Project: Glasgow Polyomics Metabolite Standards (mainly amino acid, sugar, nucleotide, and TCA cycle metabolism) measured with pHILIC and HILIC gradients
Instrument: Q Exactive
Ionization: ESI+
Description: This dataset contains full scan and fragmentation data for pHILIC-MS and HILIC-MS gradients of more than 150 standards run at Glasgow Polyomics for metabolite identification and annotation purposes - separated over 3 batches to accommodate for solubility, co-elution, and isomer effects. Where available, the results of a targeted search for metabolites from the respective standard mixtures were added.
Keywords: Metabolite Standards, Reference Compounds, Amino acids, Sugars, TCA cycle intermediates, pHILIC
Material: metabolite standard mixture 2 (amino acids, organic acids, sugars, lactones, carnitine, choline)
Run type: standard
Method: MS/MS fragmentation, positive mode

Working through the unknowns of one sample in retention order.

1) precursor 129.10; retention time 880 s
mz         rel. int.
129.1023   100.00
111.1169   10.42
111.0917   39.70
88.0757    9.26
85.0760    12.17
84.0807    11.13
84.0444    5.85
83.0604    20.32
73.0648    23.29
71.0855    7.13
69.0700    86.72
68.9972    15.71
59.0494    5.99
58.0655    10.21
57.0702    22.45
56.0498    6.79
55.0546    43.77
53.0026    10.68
Small ions: 85.0760 C4H9N2+, 83.0604 C4H7N2+. Formula: undetermined. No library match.

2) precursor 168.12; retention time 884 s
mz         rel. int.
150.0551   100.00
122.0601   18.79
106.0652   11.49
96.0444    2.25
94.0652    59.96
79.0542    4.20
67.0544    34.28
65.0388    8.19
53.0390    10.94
Formula: undetermined. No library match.

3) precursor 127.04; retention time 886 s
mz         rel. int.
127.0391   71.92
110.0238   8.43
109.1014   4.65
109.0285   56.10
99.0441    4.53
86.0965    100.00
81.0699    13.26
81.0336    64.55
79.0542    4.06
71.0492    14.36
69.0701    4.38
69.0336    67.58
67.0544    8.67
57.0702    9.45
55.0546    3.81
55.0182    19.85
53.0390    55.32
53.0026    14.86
Small ions: 109.0285 C6H5O2+, 81.0336 C5H5O+, 69.0336 C4H5O+. Formula: undetermined. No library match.

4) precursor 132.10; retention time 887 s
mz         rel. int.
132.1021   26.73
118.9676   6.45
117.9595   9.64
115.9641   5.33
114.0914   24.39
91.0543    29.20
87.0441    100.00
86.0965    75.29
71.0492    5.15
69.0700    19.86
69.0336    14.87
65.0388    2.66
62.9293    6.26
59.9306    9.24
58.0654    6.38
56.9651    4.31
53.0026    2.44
Small ions: 114.0914 C6H12NO+, 87.0441 C4H7O2+, 86.0965 C5H12N+. Often a marker: 86.0965 (leucine or isoleucine immonium); isomers are possible. Formula: undetermined. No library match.

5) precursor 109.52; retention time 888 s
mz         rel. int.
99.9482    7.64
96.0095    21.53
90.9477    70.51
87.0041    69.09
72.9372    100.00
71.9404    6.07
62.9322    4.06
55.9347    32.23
Likely inorganic or metal-containing ion. Confidence 0.80.

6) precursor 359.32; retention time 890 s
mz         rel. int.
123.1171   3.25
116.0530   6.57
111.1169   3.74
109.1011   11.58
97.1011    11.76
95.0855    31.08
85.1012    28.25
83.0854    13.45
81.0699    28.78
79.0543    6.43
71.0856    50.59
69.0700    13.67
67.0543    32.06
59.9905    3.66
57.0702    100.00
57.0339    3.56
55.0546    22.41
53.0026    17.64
Small ions: 71.0856 C5H11+, 67.0543 C5H7+, 57.0702 C4H9+. Formula: undetermined. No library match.

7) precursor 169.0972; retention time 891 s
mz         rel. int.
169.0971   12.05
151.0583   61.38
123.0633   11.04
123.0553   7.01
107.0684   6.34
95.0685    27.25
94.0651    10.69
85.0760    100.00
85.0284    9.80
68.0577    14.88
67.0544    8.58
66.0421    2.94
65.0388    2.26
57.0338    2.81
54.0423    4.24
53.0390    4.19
Small ions: 94.0651 C6H8N+, 85.0760 C4H9N2+, 85.0284 C4H5O2+. Formula: undetermined. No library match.

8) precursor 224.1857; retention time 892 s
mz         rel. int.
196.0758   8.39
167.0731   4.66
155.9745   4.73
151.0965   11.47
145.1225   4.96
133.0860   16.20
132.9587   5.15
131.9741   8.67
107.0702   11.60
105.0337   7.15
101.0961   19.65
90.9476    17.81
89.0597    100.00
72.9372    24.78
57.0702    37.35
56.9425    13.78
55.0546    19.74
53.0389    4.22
Small ions: 151.0965 C6H15O4+, 107.0702 C4H11O3+. Formula: undetermined. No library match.
